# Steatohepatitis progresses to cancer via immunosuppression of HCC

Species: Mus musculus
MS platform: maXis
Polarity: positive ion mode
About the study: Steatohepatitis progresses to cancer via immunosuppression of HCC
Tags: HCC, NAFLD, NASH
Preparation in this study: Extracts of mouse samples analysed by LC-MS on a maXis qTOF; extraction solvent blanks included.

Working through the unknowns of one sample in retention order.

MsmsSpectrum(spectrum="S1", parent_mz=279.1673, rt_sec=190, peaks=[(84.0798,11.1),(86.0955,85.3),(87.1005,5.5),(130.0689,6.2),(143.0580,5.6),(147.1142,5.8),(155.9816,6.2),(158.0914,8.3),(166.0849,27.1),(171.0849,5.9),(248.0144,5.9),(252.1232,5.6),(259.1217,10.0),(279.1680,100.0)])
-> Ion formula probably C15H23N2O3+.
Fragment ions: 84.0798 = C5H10N+ loss of C10H13NO3; 86.0955 = C5H12N+ loss of C10H11NO3; 143.0580 = C9H7N2+ loss of C6H16O3; 147.1142 = C11H15+ loss of C4H8N2O3; 166.0849 = C9H12NO2+ loss of C6H11NO; 279.1680 = C15H23N2O3+ precursor

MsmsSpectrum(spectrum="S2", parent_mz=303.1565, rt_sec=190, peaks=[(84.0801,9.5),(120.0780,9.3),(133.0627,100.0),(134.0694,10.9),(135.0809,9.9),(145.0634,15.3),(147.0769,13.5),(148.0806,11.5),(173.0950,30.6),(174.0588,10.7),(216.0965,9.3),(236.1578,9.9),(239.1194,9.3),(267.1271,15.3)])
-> Tentatively Enterodiol, OCC(Cc1cccc(O)c1)C(CO)Cc1cccc(O)c1 (C18H22O4, [M+H]+). This scan alone may not settle the call.
Possible structures for C18H22O4 [M+H]+ (probability): Enterodiol, OCC(Cc1cccc(O)c1)C(CO)Cc1cccc(O)c1: 0.54; none of these: 0.46
Fragment ions: 133.0627 = C9H9O+ loss of C9H14O3; 145.0634 = C10H9O+ loss of C8H14O3; 173.0950 = C12H13O+ loss of C6H10O3

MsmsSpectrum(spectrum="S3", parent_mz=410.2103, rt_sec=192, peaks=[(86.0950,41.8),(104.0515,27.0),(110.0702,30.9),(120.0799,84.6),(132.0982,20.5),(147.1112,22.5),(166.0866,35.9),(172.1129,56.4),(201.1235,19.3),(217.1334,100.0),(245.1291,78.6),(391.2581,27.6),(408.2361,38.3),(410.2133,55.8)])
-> By mass alone: 120.0799 C8H10N+, 86.0950 C5H12N+. Possible markers: 120.0799 (phenylalanine immonium), 86.0950 (leucine or isoleucine immonium).

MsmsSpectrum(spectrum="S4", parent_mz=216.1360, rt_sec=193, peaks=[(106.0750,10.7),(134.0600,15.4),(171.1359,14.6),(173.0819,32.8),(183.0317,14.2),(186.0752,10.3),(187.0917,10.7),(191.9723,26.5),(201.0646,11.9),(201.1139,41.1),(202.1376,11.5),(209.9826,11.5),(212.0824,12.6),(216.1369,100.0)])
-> Ion formula probably C14H18NO+. This scan alone may not settle the call.

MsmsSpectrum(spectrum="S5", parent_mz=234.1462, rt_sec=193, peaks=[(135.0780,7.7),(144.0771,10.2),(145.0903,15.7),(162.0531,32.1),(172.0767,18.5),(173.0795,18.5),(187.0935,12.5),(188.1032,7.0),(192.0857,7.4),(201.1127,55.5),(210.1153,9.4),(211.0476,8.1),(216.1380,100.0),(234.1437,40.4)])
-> Ion formula probably C14H20NO2+.
Fragment ions: 135.0780 = C9H11O+ loss of C5H9NO; 162.0531 = C9H8NO2+ loss of C5H12; 216.1380 = C14H18NO+ loss of H2O

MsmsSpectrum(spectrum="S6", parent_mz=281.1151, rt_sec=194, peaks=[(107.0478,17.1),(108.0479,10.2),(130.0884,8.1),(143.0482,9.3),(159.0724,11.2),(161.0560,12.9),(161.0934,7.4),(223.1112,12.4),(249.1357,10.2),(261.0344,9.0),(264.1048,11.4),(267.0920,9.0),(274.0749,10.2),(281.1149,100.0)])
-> Ion formula probably C18H17O3+. This scan alone may not settle the call.

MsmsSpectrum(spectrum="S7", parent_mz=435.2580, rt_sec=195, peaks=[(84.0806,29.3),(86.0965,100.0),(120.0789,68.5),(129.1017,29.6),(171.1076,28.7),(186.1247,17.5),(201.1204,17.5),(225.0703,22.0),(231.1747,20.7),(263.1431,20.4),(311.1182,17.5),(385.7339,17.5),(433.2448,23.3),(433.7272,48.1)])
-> By mass alone: 86.0965 C5H12N+, 84.0806 C5H10N+. Possible markers: 86.0965 (leucine or isoleucine immonium), 84.0806 (lysine or pipecolate immonium).

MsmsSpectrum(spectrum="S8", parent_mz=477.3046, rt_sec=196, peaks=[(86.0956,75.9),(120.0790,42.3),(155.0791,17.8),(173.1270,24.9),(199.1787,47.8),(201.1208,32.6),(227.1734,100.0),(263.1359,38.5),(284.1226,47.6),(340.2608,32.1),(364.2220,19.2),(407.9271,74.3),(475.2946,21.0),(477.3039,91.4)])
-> Ion C23H42N4NaO5+, likely [M+Na]+ of C23H42N4O5; structure open. Another ion of the same compound would help confirm this.
Fragment ions: 86.0956 = C5H12N+; 120.0790 = C8H10N+; 199.1787 = C11H23N2O+; 284.1226 = C12H18N3O5+ loss of C11H24NNa; 340.2608 = C21H35NNaO+ loss of C2H7N3O4; 477.3039 = C23H42N4NaO5+ precursor
